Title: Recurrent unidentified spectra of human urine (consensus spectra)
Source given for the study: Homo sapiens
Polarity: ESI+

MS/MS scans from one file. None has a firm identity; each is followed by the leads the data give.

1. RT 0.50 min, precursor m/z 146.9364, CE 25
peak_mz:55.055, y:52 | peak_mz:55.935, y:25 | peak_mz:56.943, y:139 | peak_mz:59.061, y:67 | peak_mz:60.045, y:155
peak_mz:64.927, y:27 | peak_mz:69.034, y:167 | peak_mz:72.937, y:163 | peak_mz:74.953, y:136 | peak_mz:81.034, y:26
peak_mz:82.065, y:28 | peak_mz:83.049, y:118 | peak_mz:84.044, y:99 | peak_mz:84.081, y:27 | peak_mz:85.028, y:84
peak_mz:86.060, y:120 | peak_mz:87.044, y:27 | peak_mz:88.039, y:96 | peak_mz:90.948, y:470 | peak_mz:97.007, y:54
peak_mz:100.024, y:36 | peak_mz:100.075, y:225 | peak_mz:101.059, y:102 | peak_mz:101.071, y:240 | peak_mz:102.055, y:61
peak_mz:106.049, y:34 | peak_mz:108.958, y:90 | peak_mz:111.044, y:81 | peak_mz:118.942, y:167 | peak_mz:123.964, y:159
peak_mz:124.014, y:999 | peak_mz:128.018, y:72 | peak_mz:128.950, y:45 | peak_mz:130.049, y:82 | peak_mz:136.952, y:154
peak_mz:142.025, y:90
Mass differences fit CO to 118.942.

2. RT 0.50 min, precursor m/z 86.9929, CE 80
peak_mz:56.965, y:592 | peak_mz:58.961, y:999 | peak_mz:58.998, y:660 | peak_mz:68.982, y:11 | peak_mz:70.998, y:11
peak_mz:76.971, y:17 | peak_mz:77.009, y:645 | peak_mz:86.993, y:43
Reads as inorganic or metal-containing ion. (p = 0.80)

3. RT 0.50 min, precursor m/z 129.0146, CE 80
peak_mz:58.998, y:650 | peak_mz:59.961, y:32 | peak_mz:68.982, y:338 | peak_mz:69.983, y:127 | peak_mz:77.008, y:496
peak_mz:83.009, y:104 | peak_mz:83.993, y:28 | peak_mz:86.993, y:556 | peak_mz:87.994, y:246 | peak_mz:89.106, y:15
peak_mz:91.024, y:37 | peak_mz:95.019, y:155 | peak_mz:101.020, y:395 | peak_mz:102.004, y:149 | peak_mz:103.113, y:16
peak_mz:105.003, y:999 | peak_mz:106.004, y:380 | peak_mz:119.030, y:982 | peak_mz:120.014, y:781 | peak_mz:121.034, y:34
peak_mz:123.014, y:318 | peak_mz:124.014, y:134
Mass differences fit HCN to 102.004, CO to 101.020, CH2O2 to 83.009.
